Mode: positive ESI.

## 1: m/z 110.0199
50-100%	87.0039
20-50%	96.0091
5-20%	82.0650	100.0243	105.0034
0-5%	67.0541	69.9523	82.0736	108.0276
Reads as magnesium adduct ion (MgC2H4N3O+). Retention time: 11.0 min.

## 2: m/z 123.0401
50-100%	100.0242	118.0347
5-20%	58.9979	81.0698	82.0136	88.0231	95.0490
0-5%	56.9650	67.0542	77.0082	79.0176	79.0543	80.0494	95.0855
Reads as magnesium adduct ion (MgC4H7N2O+). Retention time: 11.0 min.

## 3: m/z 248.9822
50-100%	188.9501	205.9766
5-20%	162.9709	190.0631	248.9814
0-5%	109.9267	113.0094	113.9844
Tentative formulas, best first: C8H7Cl2N2O3+, score 0.31. Precursor loses HNCO to 205.9766. Retention time: 11.0 min.

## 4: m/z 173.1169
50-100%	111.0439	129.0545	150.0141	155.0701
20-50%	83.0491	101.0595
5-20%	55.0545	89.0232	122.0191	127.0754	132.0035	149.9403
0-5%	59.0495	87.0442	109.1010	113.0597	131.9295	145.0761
Composition C9H17O3+; not identified further. Retention time: 11.0 min.
Peak formulas, by exact mass: 55.0545 C4H7+ (C5H10O3 lost); 83.0491 C5H7O+ (C4H10O2 lost); 87.0442 C4H7O2+ (C5H10O lost); 89.0232 C3H5O3+ (C6H12 lost); 101.0595 C5H9O2+ (C4H8O lost); 111.0439 C6H7O2+ (C3H10O lost); 127.0754 C7H11O2+ (C2H6O lost); 129.0545 C6H9O3+ (C3H8 lost)

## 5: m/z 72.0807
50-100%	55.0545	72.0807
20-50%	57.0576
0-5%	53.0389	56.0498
Likely formula C4H9N ([M+H]+, ion C4H10N+). Retention time: 11.0 min.
Peak formulas, by exact mass: 55.0545 C4H7+ (NH3 lost); 56.0498 C3H6N+ (CH4 lost); 72.0807 precursor
Ranked candidates: Pyrrolidine, C1CCNC1 as [M+H]+, p=0.38; 1-amino-2-methylpropan-2-ol, CC(C)(O)CN as [M+H-H2O]+, p=0.05; not listed, p=0.57

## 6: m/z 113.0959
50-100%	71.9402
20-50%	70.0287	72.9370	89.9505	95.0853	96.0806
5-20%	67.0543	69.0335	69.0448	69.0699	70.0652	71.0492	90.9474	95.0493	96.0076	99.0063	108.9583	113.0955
Likely formula C7H12O ([M+H]+, ion C7H13O+). Retention time: 11.0 min.

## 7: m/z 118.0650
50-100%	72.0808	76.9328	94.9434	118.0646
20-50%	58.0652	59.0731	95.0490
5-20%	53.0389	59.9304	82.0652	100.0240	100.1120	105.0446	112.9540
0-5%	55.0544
Composition C8H8N+; not identified further. Retention time: 11.0 min.

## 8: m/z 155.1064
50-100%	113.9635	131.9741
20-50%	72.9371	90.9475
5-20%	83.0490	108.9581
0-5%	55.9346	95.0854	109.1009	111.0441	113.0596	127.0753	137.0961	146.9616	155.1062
Likely formula C9H14O2 ([M+H]+, ion C9H15O2+). Much of the strong signal is not assigned to this ion. Retention time: 11.0 min.

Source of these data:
Source: Homo sapiens
Sample: material: serum; method: LC-MS/MS positive, data-dependent MS2 setting IE2
Title: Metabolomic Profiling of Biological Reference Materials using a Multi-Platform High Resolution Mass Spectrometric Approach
